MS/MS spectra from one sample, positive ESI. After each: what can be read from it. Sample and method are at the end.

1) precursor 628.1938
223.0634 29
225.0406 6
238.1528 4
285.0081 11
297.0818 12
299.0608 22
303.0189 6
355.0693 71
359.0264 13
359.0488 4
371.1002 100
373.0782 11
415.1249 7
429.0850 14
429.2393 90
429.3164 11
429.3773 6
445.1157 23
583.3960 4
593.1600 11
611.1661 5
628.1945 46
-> Likely siloxane background ion. (p = 0.95). RT = 4.0 min

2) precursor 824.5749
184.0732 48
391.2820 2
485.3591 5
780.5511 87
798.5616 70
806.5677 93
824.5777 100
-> C46H83NO9P+; most likely C46H82NO9P as [M+H]+. No structure assigned. Likely class: Glycerophospholipids. (p = 0.90). RT = 5.1 min.
Peak formulas, by exact mass: m/z 824.5777 C46H83NO9P+ precursor; m/z 806.5677 C46H81NO8P+ (loss of H2O); m/z 798.5616 C44H81NO9P+ (loss of C2H2); m/z 780.5511 C44H79NO8P+ (loss of C2H4O); m/z 485.3591 C24H54O7P+; m/z 184.0732 C5H15NO4P+

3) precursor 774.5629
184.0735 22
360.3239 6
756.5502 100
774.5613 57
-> A weak lead: PC 34:2;O, C42H80NO9P, [M+H]+. A better scan would help confirm this. (p = 0.69). RT = 4.5 min.
Peak formulas, by exact mass: m/z 774.5613 C42H81NO9P+ precursor; m/z 756.5502 C42H79NO8P+ (loss of H2O); m/z 184.0735 C5H15NO4P+

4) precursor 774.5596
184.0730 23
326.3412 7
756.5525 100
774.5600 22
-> A weak lead: PC 34:2;O, C42H80NO9P, [M+H]+. (p = 0.60). RT = 4.2 min.
Peak formulas, by exact mass: m/z 774.5600 C42H81NO9P+ precursor; m/z 756.5525 C42H79NO8P+ (loss of H2O); m/z 326.3412 C21H44NO+; m/z 184.0730 C5H15NO4P+

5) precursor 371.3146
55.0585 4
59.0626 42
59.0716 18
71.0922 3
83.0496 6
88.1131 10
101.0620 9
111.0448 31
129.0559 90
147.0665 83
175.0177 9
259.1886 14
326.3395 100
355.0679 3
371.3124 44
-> Ion formula C22H43O4+; adduct and structure open. A better scan would help confirm this. RT = 4.2 min

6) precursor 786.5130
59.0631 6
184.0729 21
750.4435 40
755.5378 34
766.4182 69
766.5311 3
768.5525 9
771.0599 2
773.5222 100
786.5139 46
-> Tentative composition C46H68N5O6+. This ion alone may not settle the call. Some main peaks are unassigned, so the spectrum may be mixed. RT = 4.3 min

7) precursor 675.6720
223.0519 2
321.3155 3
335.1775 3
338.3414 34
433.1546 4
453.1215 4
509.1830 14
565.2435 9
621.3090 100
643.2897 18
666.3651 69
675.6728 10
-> Ion formula C44H87N2O2+; adduct and structure open. Some main peaks are unassigned, so the spectrum may be mixed. RT = 4.7 min

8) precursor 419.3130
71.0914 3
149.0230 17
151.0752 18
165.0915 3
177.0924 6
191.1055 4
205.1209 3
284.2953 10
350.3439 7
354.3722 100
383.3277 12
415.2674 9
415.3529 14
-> Ion formula C26H43O4+; adduct and structure open. A better scan would help confirm this. Some main peaks are unassigned, so the spectrum may be mixed. RT = 5.0 min

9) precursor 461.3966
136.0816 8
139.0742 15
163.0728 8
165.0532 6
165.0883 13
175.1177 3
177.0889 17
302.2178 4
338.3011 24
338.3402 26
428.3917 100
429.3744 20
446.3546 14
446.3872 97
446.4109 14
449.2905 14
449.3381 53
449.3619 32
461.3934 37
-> Tentative composition C30H53O3+. A better scan would help confirm this. Some main peaks are unassigned, so the spectrum may be mixed. RT = 5.1 min

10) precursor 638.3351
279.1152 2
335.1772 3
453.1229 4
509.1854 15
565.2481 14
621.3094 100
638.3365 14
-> Tentative composition C33H54NO7P2+. (p = 0.59). RT = 5.0 min.
Ranked candidates for C33H50O7P2 [M+NH4]+: 39% CC(C)(C)c1ccc(OP2OCC3(CO2)COP(=O)(Oc2ccc(C(C)(C)C)cc2C(C)(C)C)OC3)c(C(C)(C)C)c1; 61% other
Peak formulas, by exact mass: m/z 638.3365 C33H54NO7P2+ precursor; m/z 621.3094 C33H51O7P2+ (loss of NH3); m/z 565.2481 C29H43O7P2+ (loss of C4H11N); m/z 509.1854 C25H35O7P2+

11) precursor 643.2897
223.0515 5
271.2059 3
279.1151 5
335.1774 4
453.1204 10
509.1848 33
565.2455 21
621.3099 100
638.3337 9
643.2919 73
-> C33H50NaO7P2+; most likely C33H50O7P2 as [M+Na]+. No structure assigned. RT = 5.0 min

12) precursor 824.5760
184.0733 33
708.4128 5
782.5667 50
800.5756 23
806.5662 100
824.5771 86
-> A weak lead: PC O-38:6;O2, C46H82NO9P, [M+H]+. (p = 0.53). RT = 4.7 min.
Peak formulas, by exact mass: m/z 824.5771 C46H83NO9P+ precursor; m/z 806.5662 C46H81NO8P+ (loss of H2O); m/z 782.5667 C44H81NO8P+ (loss of C2H2O); m/z 184.0733 C5H15NO4P+

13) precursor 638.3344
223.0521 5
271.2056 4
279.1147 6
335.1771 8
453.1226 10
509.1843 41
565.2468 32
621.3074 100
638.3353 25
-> Tentative composition C33H54NO7P2+. (p = 0.59). RT = 4.6 min.
Ranked candidates for C33H50O7P2 [M+NH4]+: 39% CC(C)(C)c1ccc(OP2OCC3(CO2)COP(=O)(Oc2ccc(C(C)(C)C)cc2C(C)(C)C)OC3)c(C(C)(C)C)c1; 61% other
Peak formulas, by exact mass: m/z 638.3353 C33H54NO7P2+ precursor; m/z 621.3074 C33H51O7P2+ (loss of NH3); m/z 565.2468 C29H43O7P2+ (loss of C4H11N); m/z 509.1843 C25H35O7P2+; m/z 453.1226 C21H27O7P2+; m/z 279.1147 C15H20O3P+; m/z 271.2056 C19H27O+; m/z 223.0521 C11H12O3P+

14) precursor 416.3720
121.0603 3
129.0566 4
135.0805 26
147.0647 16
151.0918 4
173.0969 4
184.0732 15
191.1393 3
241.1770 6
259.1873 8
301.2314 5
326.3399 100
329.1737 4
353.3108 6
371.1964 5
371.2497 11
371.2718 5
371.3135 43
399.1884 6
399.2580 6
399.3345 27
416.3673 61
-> Ranked ion formulas (unconfirmed): C24H50NO4+ (score 0.73, explains 58%). Assuming C24H50NO4+: assigned ions: 371.3135 C22H43O4+, 326.3399 C21H44NO+, 147.0647 C6H11O4+, 135.0805 C9H11O+. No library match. RT = 4.3 min

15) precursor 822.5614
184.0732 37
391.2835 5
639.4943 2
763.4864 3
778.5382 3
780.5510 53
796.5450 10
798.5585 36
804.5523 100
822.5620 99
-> Probably PC 38:6;O, C46H80NO9P, as [M+H]+. (p = 0.90). RT = 4.5 min.
Peak formulas, by exact mass: m/z 822.5620 C46H81NO9P+ precursor; m/z 804.5523 C46H79NO8P+ (loss of H2O); m/z 796.5450 C44H79NO9P+ (loss of C2H2); m/z 780.5510 C44H79NO8P+ (loss of C2H2O); m/z 391.2835 C24H39O4+; m/z 184.0732 C5H15NO4P+

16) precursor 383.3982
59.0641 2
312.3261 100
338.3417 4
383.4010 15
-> C24H51N2O+; most likely C24H50N2O as [M+H]+. No structure assigned. (p = 0.78). RT = 4.5 min.
Peak formulas, by exact mass: m/z 383.4010 C24H51N2O+ precursor; m/z 338.3417 C22H44NO+ (loss of C2H7N); m/z 312.3261 C20H42NO+ (loss of C4H9N)

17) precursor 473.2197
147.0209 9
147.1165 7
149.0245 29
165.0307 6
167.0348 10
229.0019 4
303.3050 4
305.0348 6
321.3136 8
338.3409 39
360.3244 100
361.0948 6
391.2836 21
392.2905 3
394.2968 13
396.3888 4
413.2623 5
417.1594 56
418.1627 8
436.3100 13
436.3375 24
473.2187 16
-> Precursor loses C4H8 to 417.1594. Low-mass fragments fit 147.1165 C11H15+. No formula scored well. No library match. RT = 4.6 min

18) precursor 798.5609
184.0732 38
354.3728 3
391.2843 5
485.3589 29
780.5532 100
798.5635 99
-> A weak lead: PC 36:4;O, C44H80NO9P, [M+H]+. (p = 0.53). RT = 5.1 min.
Peak formulas, by exact mass: m/z 798.5635 C44H81NO9P+ precursor; m/z 780.5532 C44H79NO8P+ (loss of H2O); m/z 485.3589 C24H54O7P+; m/z 391.2843 C24H39O4+; m/z 184.0732 C5H15NO4P+

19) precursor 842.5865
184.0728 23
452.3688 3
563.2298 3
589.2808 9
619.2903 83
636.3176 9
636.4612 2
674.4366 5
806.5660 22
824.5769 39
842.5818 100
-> Precursor loses H2O to 824.5769, 2 H2O to 806.5660. No formula scored well. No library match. RT = 4.4 min

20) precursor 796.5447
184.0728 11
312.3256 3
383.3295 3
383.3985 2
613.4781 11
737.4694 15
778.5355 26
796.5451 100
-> Tentative composition C44H79NO9P+. (p = 0.58). RT = 4.5 min.
Peak formulas, by exact mass: m/z 796.5451 C44H79NO9P+ precursor; m/z 778.5355 C44H77NO8P+ (loss of H2O); m/z 383.3295 C27H43O+; m/z 312.3256 C20H42NO+; m/z 184.0728 C5H15NO4P+

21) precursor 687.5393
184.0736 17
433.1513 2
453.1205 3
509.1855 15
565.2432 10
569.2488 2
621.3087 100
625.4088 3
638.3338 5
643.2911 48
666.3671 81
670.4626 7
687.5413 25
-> Tentative composition C38H76N2O6P+. Some main peaks are unassigned, so the spectrum may be mixed. RT = 5.0 min

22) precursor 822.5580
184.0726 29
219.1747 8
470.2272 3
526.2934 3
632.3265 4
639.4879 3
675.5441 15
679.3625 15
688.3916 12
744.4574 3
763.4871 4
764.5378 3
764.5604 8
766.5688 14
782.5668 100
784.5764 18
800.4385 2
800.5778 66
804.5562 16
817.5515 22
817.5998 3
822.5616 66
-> Probably PC 38:6;O, C46H80NO9P, as [M+H]+. A better scan would help confirm this. (p = 0.84). RT = 5.1 min.
Peak formulas, by exact mass: m/z 822.5616 C46H81NO9P+ precursor; m/z 804.5562 C46H79NO8P+ (loss of H2O); m/z 764.5604 C44H79NO7P+ (loss of C2H2O2); m/z 763.4871 C43H72O9P+ (loss of C3H9N); m/z 219.1747 C15H23O+; m/z 184.0726 C5H15NO4P+

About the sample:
Species: Homo sapiens
This injection: material: plasma
Dataset: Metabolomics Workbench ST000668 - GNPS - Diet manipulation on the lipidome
